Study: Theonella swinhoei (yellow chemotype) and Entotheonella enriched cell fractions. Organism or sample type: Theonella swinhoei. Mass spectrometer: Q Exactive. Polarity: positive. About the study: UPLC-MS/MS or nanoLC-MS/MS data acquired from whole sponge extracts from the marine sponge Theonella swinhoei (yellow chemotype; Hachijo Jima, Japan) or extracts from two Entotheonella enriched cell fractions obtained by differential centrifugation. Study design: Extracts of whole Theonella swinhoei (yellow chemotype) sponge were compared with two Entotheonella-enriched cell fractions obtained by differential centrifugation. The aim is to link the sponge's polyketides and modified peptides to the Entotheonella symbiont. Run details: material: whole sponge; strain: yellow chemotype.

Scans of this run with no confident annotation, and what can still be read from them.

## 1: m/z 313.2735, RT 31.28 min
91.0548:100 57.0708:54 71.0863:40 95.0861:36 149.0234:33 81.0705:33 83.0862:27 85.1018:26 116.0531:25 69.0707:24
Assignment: Low-mass fragments fit 95.0861 C7H11+, 91.0548 C7H7+, 85.1018 C6H13+, 83.0862 C6H11+, 81.0705 C6H9+, 71.0863 C5H11+, 69.0707 C5H9+. Possible markers: 91.0548 (benzyl or tropylium).

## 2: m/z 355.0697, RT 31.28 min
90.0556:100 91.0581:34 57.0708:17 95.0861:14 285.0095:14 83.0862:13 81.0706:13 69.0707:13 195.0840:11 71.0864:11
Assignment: Low-mass fragments fit 95.0861 C7H11+, 90.0556 C3H8NO2+, 83.0862 C6H11+, 81.0706 C6H9+, 71.0864 C5H11+, 69.0707 C5H9+.

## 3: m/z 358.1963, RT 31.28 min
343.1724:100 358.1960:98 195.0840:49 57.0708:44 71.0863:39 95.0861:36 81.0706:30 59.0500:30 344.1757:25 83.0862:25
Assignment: Low-mass fragments fit 95.0861 C7H11+, 83.0862 C6H11+, 81.0706 C6H9+, 71.0863 C5H11+.

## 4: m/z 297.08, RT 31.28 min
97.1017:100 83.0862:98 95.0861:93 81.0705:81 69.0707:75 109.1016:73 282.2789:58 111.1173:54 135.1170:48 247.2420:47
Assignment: Low-mass fragments fit 135.1170 C10H15+, 111.1173 C8H15+, 109.1016 C8H13+, 97.1017 C7H13+, 95.0861 C7H11+, 83.0862 C6H11+, 81.0705 C6H9+, 69.0707 C5H9+.

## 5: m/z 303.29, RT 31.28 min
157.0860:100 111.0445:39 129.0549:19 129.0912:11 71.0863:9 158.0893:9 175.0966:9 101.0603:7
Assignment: Low-mass fragments fit 101.0603 C5H9O2+, 71.0863 C5H11+.

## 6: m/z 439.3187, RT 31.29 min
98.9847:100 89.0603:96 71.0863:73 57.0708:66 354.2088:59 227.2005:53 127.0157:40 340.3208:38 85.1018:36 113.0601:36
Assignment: Low-mass fragments fit 113.0601 C6H9O2+, 89.0603 C4H9O2+, 85.1018 C6H13+, 71.0863 C5H11+. Possible markers: 89.0603 (polyethylene glycol unit).

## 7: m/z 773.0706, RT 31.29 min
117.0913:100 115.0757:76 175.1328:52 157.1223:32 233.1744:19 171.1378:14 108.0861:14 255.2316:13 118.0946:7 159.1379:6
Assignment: Low-mass fragments fit 117.0913 C6H13O2+, 115.0757 C6H11O2+.

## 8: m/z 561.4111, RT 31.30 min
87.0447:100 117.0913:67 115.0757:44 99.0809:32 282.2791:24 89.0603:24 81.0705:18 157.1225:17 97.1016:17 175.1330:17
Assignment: Low-mass fragments fit 117.0913 C6H13O2+, 115.0757 C6H11O2+, 99.0809 C6H11O+, 97.1016 C7H13+, 89.0603 C4H9O2+, 87.0447 C4H7O2+, 81.0705 C6H9+. Possible markers: 89.0603 (polyethylene glycol unit).

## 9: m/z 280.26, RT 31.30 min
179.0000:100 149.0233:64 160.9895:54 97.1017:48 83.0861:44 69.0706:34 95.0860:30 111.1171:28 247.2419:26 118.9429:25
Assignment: Low-mass fragments fit 69.0706 C5H9+.

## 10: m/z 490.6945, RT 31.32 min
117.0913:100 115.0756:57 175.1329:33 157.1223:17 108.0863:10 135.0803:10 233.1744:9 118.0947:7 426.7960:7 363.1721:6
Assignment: Low-mass fragments fit 117.0913 C6H13O2+, 115.0756 C6H11O2+.

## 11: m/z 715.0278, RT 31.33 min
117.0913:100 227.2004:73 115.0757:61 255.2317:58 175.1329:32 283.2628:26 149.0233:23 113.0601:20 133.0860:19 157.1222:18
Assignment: Low-mass fragments fit 117.0913 C6H13O2+, 115.0757 C6H11O2+, 113.0601 C6H9O2+.

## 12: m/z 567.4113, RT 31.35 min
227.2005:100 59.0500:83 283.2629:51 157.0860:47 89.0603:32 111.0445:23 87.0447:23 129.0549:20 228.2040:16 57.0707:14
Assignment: Low-mass fragments fit 129.0549 C6H9O3+, 111.0445 C6H7O2+, 89.0603 C4H9O2+, 87.0447 C4H7O2+, 59.0500 C3H7O+. Possible markers: 89.0603 (polyethylene glycol unit).

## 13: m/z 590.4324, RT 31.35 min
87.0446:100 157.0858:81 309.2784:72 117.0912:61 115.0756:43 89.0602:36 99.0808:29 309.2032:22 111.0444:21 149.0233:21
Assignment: Low-mass fragments fit 117.0912 C6H13O2+, 115.0756 C6H11O2+, 111.0444 C6H7O2+, 99.0808 C6H11O+, 89.0602 C4H9O2+, 87.0446 C4H7O2+. Possible markers: 89.0602 (polyethylene glycol unit).

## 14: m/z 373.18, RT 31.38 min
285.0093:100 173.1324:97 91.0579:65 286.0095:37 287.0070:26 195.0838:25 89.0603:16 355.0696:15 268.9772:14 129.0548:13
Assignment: Low-mass fragments fit 129.0548 C6H9O3+, 89.0603 C4H9O2+. Possible markers: 89.0603 (polyethylene glycol unit).

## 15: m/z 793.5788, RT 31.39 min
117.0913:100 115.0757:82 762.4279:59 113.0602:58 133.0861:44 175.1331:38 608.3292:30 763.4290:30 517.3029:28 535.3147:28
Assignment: Low-mass fragments fit 117.0913 C6H13O2+, 115.0757 C6H11O2+, 113.0602 C6H9O2+.
